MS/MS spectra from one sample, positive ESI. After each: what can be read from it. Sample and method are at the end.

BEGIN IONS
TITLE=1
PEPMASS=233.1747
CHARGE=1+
57.0339 100 C3H5O+
59.0495 46 C3H7O+
87.1100 9
105.9005 10
119.1199 9
165.1031 9
202.2365 9
END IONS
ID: Best ion formula, uncertain: C12H25O4+. Retention time: 1027 s. CE 35.
Chance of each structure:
  Tetrapropylene glycol, CC(O)COC(C)COC(C)COC(C)CO as [M+H-H2O]+, p=0.04
  3-[3-(3-prop-2-enoxypropoxy)propoxy]propan-1-ol, C=CCOCCCOCCCOCCCO as [M+H]+, p=0.04
  CC=COC(C)COCC(C)OCC(C)O as [M+H]+ (in silico), p=0.03
  none of these, p=0.89

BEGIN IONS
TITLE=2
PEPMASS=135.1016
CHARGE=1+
53.0133 34
59.0494 100 C3H7O+
93.0126 31
101.8985 28
END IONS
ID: Ion C6H15O3+, likely [M+H]+ of C6H14O3; structure open. Retention time: 1027 s. CE 35.
Chance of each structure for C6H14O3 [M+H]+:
  1,2,6-Hexanetriol, OCCCCC(O)CO, p=0.35
  Diglyme, COCCOCCOC, p=0.08
  poly(propylene glycol) macromolecule, CC(O)COC(C)CO, p=0.06
  none of these, p=0.51

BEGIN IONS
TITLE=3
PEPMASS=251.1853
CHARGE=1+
57.0338 17 C3H5O+
59.0495 100 C3H7O+
61.9990 5
65.9877 6
75.0479 5
94.9299 8
102.9296 5
112.8965 6
138.0152 6
146.9439 6
152.1591 5
168.8988 6
172.8986 7
176.8758 13
189.0917 6
189.1204 6
214.7576 6
221.9757 5
221.9880 5
END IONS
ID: Ion C12H27O5+, likely [M+H]+ of C12H26O5; structure open. A better scan would help confirm this. Retention time: 1028 s. CE 35.
Chance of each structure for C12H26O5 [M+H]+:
  Tetrapropylene glycol, CC(O)COC(C)COC(C)COC(C)CO, p=0.48
  CC(O)COCC(C)OC(C)COCC(C)O, p=0.06
  1-[2-[2-(2-hydroxypropoxy)propoxy]propoxy]propan-2-ol, CC(O)COCC(C)OCC(C)OCC(C)O, p=0.05
  3-[3-[3-(3-hydroxypropoxy)propoxy]propoxy]propan-1-ol, OCCCOCCCOCCCOCCCO, p=0.03
  none of these, p=0.38

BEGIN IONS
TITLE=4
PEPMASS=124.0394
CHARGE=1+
50.9016 10
80.0499 53 C5H6N+
96.0449 17 C5H6NO+
101.0917 10
124.0400 100 C6H6NO2+ precursor
END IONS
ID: [M+H]+ of C6H5NO2; best candidate, uncertain: nicotinic acid, O=C(O)c1cccnc1. Likely class: Pyridines and derivatives. Retention time: 1028 s. CE 35.
Chance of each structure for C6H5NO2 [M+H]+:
  nicotinic acid, O=C(O)c1cccnc1, p=0.60
  Isonicotinic acid, O=C(O)c1ccncc1, p=0.16
  none of these, p=0.24

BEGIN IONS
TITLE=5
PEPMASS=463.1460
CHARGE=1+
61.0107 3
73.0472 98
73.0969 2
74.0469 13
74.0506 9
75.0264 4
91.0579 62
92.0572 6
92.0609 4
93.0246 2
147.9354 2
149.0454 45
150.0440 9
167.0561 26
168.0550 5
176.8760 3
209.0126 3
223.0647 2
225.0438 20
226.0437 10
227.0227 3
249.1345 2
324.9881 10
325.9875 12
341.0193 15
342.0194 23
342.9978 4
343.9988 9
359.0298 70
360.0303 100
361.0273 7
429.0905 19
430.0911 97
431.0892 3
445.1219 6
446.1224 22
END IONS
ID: Likely siloxane background ion. Retention time: 1029 s. CE 35.

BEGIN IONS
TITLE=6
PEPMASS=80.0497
53.0390 9 C4H5+
60.8072 2
61.5952 1
63.5043 2
73.1029 2
80.0499 100 C5H6N+ precursor
END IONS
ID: The ion is C5H6N+. Possibly formed in the source. Retention time: 1029 s. CE 35.

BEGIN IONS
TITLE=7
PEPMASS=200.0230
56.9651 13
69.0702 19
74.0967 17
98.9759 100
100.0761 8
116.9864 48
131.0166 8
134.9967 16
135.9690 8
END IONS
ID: Likely inorganic or metal-containing ion. Retention time: 1029 s. CE 35.

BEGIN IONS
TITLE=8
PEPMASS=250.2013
57.0338 100 C3H5O+
59.0495 37 C3H7O+
59.9246 7
94.8768 8
95.9533 7
99.0808 9 C6H11O+
112.8908 7
112.8958 8
115.0761 9 C6H11O2+
157.1230 16 C9H17O2+
176.8757 19
209.1596 8
END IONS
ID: Best ion formula, uncertain: C12H28NO4+. Retention time: 1030 s. CE 35.
Chance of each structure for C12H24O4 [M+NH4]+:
  C=CCOCC(C)OCC(C)OCC(C)O, p=0.31
  2-[2-(2-prop-2-enoxypropoxy)propoxy]propan-1-ol, C=CCOC(C)COC(C)COC(C)CO, p=0.05
  none of these, p=0.64

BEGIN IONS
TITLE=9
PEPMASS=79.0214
51.4585 15
61.0110 18 C2H5S+
62.7668 15
63.2372 14
63.9982 100
79.0217 69 C2H7OS+ precursor
END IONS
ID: [M+H]+ of C2H6OS; best candidate, uncertain: Dimethyl sulfoxide, C[S+](C)[O-]. Retention time: 1030 s. CE 35.
Chance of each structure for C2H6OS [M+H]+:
  Dimethyl sulfoxide, C[S+](C)[O-], p=0.69
  none of these, p=0.31

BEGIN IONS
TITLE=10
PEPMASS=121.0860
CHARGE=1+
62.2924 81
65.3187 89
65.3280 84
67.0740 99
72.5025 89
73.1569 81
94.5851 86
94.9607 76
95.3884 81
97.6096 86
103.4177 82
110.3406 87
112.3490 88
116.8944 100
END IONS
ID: Best ion formula, uncertain: C5H13O3+. Much of the strong signal is not assigned to this ion. Retention time: 1031 s. CE 35.

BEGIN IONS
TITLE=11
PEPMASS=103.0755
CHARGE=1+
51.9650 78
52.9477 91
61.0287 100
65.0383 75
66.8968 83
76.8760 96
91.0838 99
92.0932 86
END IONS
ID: Ion C5H11O2+, likely [M+H]+ of C5H10O2; structure open. Much of the strong signal is not assigned to this ion. Retention time: 1031 s. CE 35.

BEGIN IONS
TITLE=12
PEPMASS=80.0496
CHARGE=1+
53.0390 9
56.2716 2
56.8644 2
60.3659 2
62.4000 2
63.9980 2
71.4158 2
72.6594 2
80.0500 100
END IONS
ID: The ion is C5H6N+. Retention time: 1034 s. CE 35.

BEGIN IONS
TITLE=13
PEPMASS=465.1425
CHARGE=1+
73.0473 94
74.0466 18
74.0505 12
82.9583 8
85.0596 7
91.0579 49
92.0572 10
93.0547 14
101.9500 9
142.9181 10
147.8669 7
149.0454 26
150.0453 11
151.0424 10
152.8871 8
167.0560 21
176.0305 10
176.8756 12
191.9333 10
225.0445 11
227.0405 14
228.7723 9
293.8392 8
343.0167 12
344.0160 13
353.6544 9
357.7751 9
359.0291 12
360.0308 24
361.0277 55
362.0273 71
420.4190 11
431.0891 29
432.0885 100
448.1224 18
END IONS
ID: Likely metal adduct ion. Retention time: 1034 s. CE 35.

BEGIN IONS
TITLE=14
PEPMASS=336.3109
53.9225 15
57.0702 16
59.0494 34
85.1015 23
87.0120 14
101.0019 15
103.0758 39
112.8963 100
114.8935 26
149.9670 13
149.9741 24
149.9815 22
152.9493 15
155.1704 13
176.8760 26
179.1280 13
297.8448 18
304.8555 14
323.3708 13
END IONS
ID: Best ion formula, uncertain: C18H42NO4+. A better scan would help confirm this. Much of the strong signal is not assigned to this ion. Retention time: 1035 s. CE 35.

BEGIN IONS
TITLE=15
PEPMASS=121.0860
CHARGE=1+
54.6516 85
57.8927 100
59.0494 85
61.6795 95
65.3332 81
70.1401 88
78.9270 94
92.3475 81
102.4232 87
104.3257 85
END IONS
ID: Ion C5H13O3+, likely [M+H]+ of C5H12O3; structure open. Much of the strong signal is not assigned to this ion. Retention time: 1036 s. CE 35.

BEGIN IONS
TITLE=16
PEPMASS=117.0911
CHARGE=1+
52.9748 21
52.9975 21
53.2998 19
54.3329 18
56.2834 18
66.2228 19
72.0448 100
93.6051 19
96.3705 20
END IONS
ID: Ion C6H13O2+, likely [M+H]+ of C6H12O2; structure open. Much of the strong signal is not assigned to this ion. Retention time: 1036 s. CE 35.

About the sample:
Source: Vibrio cholerae
Mass spectrometer: Thermo Fusion Orbitrap
Study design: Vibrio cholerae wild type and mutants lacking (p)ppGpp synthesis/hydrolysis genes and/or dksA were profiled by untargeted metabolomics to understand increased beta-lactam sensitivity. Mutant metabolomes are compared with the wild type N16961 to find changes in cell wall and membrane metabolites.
Material: bacterial cells
Strain: N16961 background
Method: hilic pos
Sample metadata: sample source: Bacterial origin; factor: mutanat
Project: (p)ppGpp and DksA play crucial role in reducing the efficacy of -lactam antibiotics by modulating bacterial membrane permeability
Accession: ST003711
